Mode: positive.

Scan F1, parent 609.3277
124.0757 6.7 C7H10NO+, 164.0706 2.3, 180.1024 100.0 C10H14NO2+, 181.1057 11.7, 182.0819 4.4 C9H12NO3+, 287.1383 2.7, 303.1702 44.6 C17H23N2O3+, 304.1735 8.5, 317.1504 3.8, 347.1590 2.3, 484.2420 5.2
Interpretation: C33H45N4O7+; most likely C33H44N4O7 as [M+H]+. No structure assigned. RT = 275 s.
Structure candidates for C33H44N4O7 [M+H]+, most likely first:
- CCC1=C(C)C(Cc2[nH]c(Cc3[nH]c(CC4NC(=O)C(C)=C4CCO)c(C)c3CCC(=O)O)c(CCC(=O)O)c2C)NC1=O, p=0.30
- CC=C1C(=O)NC(Cc2[nH]c(Cc3[nH]c(=CC4NC(=O)C(C)C4CC)c(=CO)c3CCC(=O)O)c(CCC(=O)O)c2C)C1C, p=0.04
- CCC1C(=O)NC(Cc2[nH]c(Cc3[nH]c(C=C4NC(=O)C(C)C4CC)c(C)c3CCC(=O)O)c(CCC(=O)O)c2C)C1=CO, p=0.04
- not listed, p=0.62

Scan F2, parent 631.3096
157.1066 4.1 C4H14N4NaO+, 180.1028 5.6 C10H14NO2+, 202.0832 25.2 C7H12N3O4+, 203.0849 5.0, 204.0643 14.7 C9H11NNaO3+, 205.0701 7.9 C7H10N4NaO2+, 206.0845 4.4, 303.1677 3.8, 325.1509 21.5 C14H21N4O5+, 326.1595 5.5, 327.1578 4.9, 329.1471 100.0, 330.1509 22.5, 631.3097 16.4 precursor
Interpretation: Best ion formula, uncertain: C33H44N4NaO7+. RT = 276 s.
Structure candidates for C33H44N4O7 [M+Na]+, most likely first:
- CCC1=C(C)C(Cc2[nH]c(Cc3[nH]c(CC4NC(=O)C(C)=C4CCO)c(C)c3CCC(=O)O)c(CCC(=O)O)c2C)NC1=O, p=0.25
- not listed, p=0.75

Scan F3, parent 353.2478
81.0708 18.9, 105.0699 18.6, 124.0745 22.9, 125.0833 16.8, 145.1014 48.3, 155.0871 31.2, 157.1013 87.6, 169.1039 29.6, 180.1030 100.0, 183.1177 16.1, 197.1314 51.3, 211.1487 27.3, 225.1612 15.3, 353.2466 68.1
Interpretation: Ion formula C24H33O2+; adduct and structure open. A better scan would help confirm this. RT = 277 s

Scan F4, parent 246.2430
84.9607 4.1, 85.1012 3.2 C6H13+ (loss of C8H19NO2), 88.0766 13.4 C4H10NO+ (loss of C10H22O), 102.0910 3.2 C5H12NO+ (loss of C9H20O), 106.0858 11.0 C4H12NO2+ (loss of C10H20), 124.0899 3.4, 130.9999 3.3, 132.9643 4.7, 182.0493 14.6, 184.2047 4.2, 189.1157 3.6, 217.0946 3.7, 228.2329 19.4 C14H30NO+ (loss of H2O), 246.2442 100.0 precursor
Interpretation: Ion formula C14H32NO2+; adduct and structure open. A better scan would help confirm this. RT = 278 s.
Structure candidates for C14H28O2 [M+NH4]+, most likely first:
- Myristic acid, CCCCCCCCCCCCCC(=O)O, p=0.25
- not listed, p=0.75

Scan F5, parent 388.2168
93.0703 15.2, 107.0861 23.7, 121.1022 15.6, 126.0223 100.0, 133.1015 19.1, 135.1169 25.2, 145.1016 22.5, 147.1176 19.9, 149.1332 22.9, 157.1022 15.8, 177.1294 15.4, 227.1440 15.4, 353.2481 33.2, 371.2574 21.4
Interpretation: Fragments with one fitting formula: 157.1022 C12H13+, 149.1332 C11H17+, 147.1176 C11H15+, 145.1016 C11H13+, 135.1169 C10H15+, 133.1015 C10H13+, 121.1022 C9H13+, 107.0861 C8H11+, 93.0703 C7H9+. RT = 280 s

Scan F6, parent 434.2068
130.0662 87.1 C9H8N+, 144.0457 9.1 C9H6NO+, 164.0726 47.2, 166.0850 10.1, 182.0829 17.1, 249.1023 15.1 C16H13N2O+ (loss of C9H15NO3), 263.1084 8.5 C18H15O2+ (loss of C7H13N3O2), 291.1147 19.7 C18H15N2O2+ (loss of C7H13NO2), 292.1222 9.2, 309.1257 100.0 C18H17N2O3+ (loss of C7H11NO), 310.1274 23.9, 311.1370 8.7, 337.1094 5.9, 431.2852 7.5
Interpretation: Best ion formula, uncertain: C25H28N3O4+. A better scan would help confirm this. RT = 281 s

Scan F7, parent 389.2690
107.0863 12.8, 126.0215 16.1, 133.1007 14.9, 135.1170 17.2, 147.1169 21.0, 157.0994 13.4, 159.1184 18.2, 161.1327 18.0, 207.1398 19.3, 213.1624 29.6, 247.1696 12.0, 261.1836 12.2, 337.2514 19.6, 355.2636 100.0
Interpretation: Ion formula C24H37O4+; adduct and structure open. A better scan would help confirm this. RT = 282 s

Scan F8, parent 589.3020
299.1404 7.8 C17H19N2O3+, 333.1854 6.2 C23H25O2+, 346.1922 12.8 C22H24N3O+, 348.2078 23.7 C22H26N3O+, 392.1971 14.2 C23H26N3O3+ (loss of C10H15NO3), 405.2052 7.6, 406.2135 20.3 C24H28N3O3+ (loss of C9H13NO3), 421.2363 21.6, 447.2156 8.2, 464.2184 100.0 C26H30N3O5+ (loss of C7H11NO), 465.2244 80.7, 466.2302 31.1, 467.2356 6.5, 589.3010 28.8 precursor
Interpretation: C33H41N4O6+; most likely C33H40N4O6 as [M+H]+. No structure assigned. Class: Tetrapyrroles and derivatives. RT = 283 s.
Structure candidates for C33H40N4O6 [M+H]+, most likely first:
- CC=C1C(=CC2=NC(=Cc3[nH]c(CC4NC(=O)C(CC)=C4C)c(C)c3CCC(=O)O)C(CCC(=O)O)=C2C)NC(=O)C1C (in silico), p=0.13
- not listed, p=0.87

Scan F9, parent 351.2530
107.0861 22.8 C8H11+, 147.1169 18.2 C11H15+, 161.0977 37.1, 161.1327 17.5 C12H17+ (loss of C9H18O4), 175.1129 38.3 C12H15O+ (loss of C9H20O3), 189.1274 75.1 C13H17O+ (loss of C8H18O3), 215.1428 32.6, 241.1586 18.3, 253.1963 62.9 C19H25+ (loss of C2H10O4), 271.2066 62.9 C19H27O+ (loss of C2H8O3), 279.2090 18.2, 297.2215 100.0 C21H29O+ (loss of 3 H2O), 298.2275 22.8, 315.2295 20.0
Interpretation: Tentatively Pregnanetriolone, CC(O)C1(O)CCC2C3CCC4CC(O)CCC4(C)C3C(=O)CC21C (C21H34O4, [M+H]+). Class: Steroids and steroid derivatives. RT = 297 s.
Structure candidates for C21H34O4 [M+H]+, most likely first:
- Pregnanetriolone, CC(O)C1(O)CCC2C3CCC4CC(O)CCC4(C)C3C(=O)CC21C, p=0.52
- CC(O)C1C(O)CC2C3CCC4CC(O)CCC4(C)C3C(=O)CC21C, p=0.11
- CC(O)C1CCC2C3CCC4CC(O)CC(O)C4(C)C3C(=O)CC12C, p=0.04
- not listed, p=0.33

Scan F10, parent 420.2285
130.0656 19.7 C9H8N+, 164.0721 2.2, 166.0867 33.5 C9H12NO2+, 167.0900 3.4, 180.1023 10.0 C10H14NO2+, 235.1235 2.1, 277.1352 2.2, 280.1217 3.5, 295.1449 100.0 C18H19N2O2+ (loss of C7H11NO), 296.1477 20.7, 297.1520 2.4
Interpretation: Best ion formula, uncertain: C25H30N3O3+. RT = 310 s

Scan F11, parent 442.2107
130.0654 24.5 C9H8N+, 146.0586 8.5 C7H9NNaO+, 147.0660 9.1, 188.0697 32.1 C9H11NNaO2+, 189.0763 14.9 C9H12NNaO2+•, 190.0840 5.0 C9H13NNaO2+, 202.0851 41.4 C10H13NNaO2+, 203.0848 4.4, 313.1529 39.4 C16H22N2NaO3+ (loss of C9H7N), 314.1568 7.7, 317.1266 64.7 C18H18N2NaO2+ (loss of C7H11NO), 318.1286 14.7, 325.1533 21.3 C17H22N2NaO3+ (loss of C8H7N), 442.2099 100.0 precursor
Interpretation: C25H29N3NaO3+; most likely C25H29N3O3 as [M+Na]+. No structure assigned. RT = 310 s

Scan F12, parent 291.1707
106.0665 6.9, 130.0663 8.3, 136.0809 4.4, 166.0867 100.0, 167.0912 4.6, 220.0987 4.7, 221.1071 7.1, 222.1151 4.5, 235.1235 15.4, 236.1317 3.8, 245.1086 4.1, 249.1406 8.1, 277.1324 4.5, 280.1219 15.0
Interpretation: Ranked ion formulas (unconfirmed): C16H23N2O3+, score 0.33. RT = 310 s

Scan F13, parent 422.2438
108.0821 4.7, 119.0873 4.3, 130.0658 100.0 C9H8N+, 131.0688 10.3, 150.0927 6.5 C9H12NO+, 166.0868 8.8 C9H12NO2+, 168.1013 34.9 C9H14NO2+, 169.1055 7.3, 180.1019 27.8 C10H14NO2+, 181.1049 5.1, 275.1769 4.8 C16H23N2O2+ (loss of C9H9NO), 293.1838 6.2, 295.1462 22.6 C18H19N2O2+ (loss of C7H13NO), 296.1508 8.5
Interpretation: C25H32N3O3+; most likely C25H31N3O3 as [M+H]+. No structure assigned. RT = 315 s

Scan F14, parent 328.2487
91.0553 23.3 C7H7+, 93.0709 12.3 C7H9+, 95.0862 10.8 C7H11+, 97.0656 11.6 C6H9O+, 121.1005 27.2 C9H13+, 133.1024 10.2 C10H13+ (loss of C8H21NO4), 135.1168 16.2 C10H15+ (loss of C8H19NO4), 147.1171 31.1 C11H15+ (loss of C7H19NO4), 171.1168 10.6 C13H15+ (loss of C5H19NO4), 249.1846 12.3 C16H25O2+ (loss of C2H9NO2), 292.2268 99.2 C18H30NO2+ (loss of 2 H2O), 293.2300 16.4, 310.2376 100.0 C18H32NO3+ (loss of H2O), 311.2431 14.5
Interpretation: Tentatively the lipid NAE 16:2;O2 (C18H33NO4, [M+H]+). RT = 318 s

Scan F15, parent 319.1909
107.0877 10.7, 109.1031 9.7, 133.0992 10.5, 137.0981 10.4, 149.0971 9.2 C10H13O+ (loss of C9H14O3), 163.1122 9.0 C11H15O+ (loss of C8H12O3), 165.0907 100.0 C10H13O2+ (loss of C9H14O2), 166.0947 10.5, 173.0982 11.4, 177.0926 17.6, 191.1092 9.2, 203.1067 36.1 C13H15O2+ (loss of C6H12O2), 229.1240 8.3 C15H17O2+ (loss of C4H10O2), 301.1833 9.5
Interpretation: C19H27O4+; most likely C19H26O4 as [M+H]+. No structure assigned. A better scan would help confirm this. RT = 320 s.
Structure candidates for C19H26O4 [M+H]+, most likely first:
- Cc1c(C)c2c(c(C)c1O)C=CC(C)(CCCC(C)C(=O)O)O2 (in silico), p=0.11
- not listed, p=0.89

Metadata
Sample origin: Acinonyx jubatus
MS platform: maXis
Run details: extract: 50% methanol; material: feces; treatment: diet transition phase 2; method: C18 UHPLC, maXis Q-TOF, positive mode
Dataset: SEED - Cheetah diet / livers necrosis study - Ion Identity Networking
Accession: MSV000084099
